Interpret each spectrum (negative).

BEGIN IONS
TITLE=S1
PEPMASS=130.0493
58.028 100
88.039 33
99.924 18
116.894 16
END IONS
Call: Ion C5H8NO3-, likely [M-H]- of C5H9NO3; structure open. A better scan would help confirm this. (p = 0.92). Eluted at 3.0 min. CE 30.
Chance of each structure for C5H9NO3 [M-H]-: N-acetylalanine, CC(=O)NC(C)C(=O)O 0.46; N-Acetyl-beta-alanine, CC(=O)NCCC(=O)O 0.16; something else 0.38

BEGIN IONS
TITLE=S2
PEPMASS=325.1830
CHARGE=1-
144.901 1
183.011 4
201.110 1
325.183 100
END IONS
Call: Tentative composition C18H29O3S-. (p = 0.51). Eluted at 3.0 min. CE 30.
Chance of each structure for C18H30O3S [M-H]-: Dodecylbenzenesulfonic acid, CCCCCCCCCCCCc1ccc(S(=O)(=O)O)cc1 0.30; something else 0.70

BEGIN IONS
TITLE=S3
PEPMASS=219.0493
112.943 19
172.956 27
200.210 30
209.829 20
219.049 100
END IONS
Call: Ion formula C8H11O7-; adduct and structure open. Another ion of the same compound would help confirm this. Eluted at 3.0 min. CE 30.

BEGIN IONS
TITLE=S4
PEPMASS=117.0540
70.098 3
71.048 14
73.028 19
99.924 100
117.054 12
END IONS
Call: Main product ions: 73.028 C3H5O2-, 71.048 C4H7O-. Ion formula C5H9O3-; adduct and structure open. The spectrum may be mixed. Eluted at 3.0 min. CE 30.

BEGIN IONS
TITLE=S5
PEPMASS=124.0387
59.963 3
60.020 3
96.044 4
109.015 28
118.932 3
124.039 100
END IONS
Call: Ion C6H6NO2-, likely [M-H]- of C6H7NO2; structure open. A better scan would help confirm this. (p = 0.80). Eluted at 3.0 min. CE 30.

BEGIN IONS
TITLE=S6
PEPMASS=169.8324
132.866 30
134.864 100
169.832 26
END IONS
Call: Likely inorganic or metal-containing ion. A better scan would help confirm this. (p = 0.78). Eluted at 3.0 min. CE 30.

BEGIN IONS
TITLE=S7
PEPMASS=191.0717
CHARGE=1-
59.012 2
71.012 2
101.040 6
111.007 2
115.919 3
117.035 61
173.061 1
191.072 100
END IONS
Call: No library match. Ranked ion formulas (unconfirmed): C11H11O3-, score 0.88. If right, neutral C11H12O3, [M-H]-. Assuming C11H11O3-: main product ions: 117.035 C8H5O-, 101.040 C8H5-. Eluted at 3.0 min. CE 30.

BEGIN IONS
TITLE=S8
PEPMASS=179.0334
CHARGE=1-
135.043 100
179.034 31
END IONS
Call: Ion C9H7O4-, likely [M-H]- of C9H8O4; structure open. A better scan would help confirm this. (p = 0.86). Eluted at 3.0 min. CE 30.
Chance of each structure for C9H8O4 [M-H]-: Caffeic acid, O=C(O)C=Cc1ccc(O)c(O)c1 0.26; 2,3-Dihydroxycinnamic acid, O=C(O)C=Cc1cccc(O)c1O 0.06; COC(=O)c1ccc(C(=O)O)cc1 0.05; something else 0.63

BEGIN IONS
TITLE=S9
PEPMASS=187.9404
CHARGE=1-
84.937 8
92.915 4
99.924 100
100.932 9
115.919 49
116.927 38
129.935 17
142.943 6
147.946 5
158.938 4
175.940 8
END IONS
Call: Likely inorganic or metal-containing ion. (p = 0.80). Eluted at 3.0 min. CE 30.

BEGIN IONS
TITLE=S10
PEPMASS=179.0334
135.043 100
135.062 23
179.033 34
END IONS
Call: Ion C9H7O4-, likely [M-H]- of C9H8O4; structure open. (p = 0.90). Eluted at 3.1 min. CE 30.
Chance of each structure for C9H8O4 [M-H]-: Caffeic acid, O=C(O)C=Cc1ccc(O)c(O)c1 0.18; COC(=O)c1ccc(C(=O)O)cc1 0.03; something else 0.79

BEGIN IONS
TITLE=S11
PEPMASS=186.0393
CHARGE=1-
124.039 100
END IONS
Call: Tentative composition C7H8NO5-. A better scan would help confirm this. (p = 0.83). Eluted at 3.1 min. CE 30.

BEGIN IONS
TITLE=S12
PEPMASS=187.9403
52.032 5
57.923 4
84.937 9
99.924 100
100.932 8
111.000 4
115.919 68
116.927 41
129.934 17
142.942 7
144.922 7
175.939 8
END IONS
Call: Likely inorganic or metal-containing ion. (p = 0.80). Eluted at 3.1 min. CE 30.

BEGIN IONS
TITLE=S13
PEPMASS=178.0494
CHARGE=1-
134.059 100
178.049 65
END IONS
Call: Likely Hippuric acid, O=C(O)CNC(=O)c1ccccc1 (C9H9NO3, [M-H]-). (p = 0.85). Eluted at 3.1 min. CE 30.
Chance of each structure for C9H9NO3 [M-H]-: Hippuric acid, O=C(O)CNC(=O)c1ccccc1 0.85; something else 0.15

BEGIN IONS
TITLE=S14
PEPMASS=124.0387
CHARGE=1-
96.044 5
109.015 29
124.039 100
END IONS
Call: Ion C6H6NO2-, likely [M-H]- of C6H7NO2; structure open. (p = 0.86). Eluted at 3.1 min. CE 30.

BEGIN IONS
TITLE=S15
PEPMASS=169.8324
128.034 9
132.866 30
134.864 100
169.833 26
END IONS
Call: Likely inorganic or metal-containing ion. A better scan would help confirm this. (p = 0.78). Eluted at 3.1 min. CE 30.

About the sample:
Instrument: Thermo Q Exactive Plus Orbitrap
Preparation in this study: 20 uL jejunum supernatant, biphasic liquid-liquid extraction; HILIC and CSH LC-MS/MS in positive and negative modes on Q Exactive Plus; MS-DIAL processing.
Method: HILIC, negative mode
Run type: pooled QC
Run details: material: Jejunum
Title: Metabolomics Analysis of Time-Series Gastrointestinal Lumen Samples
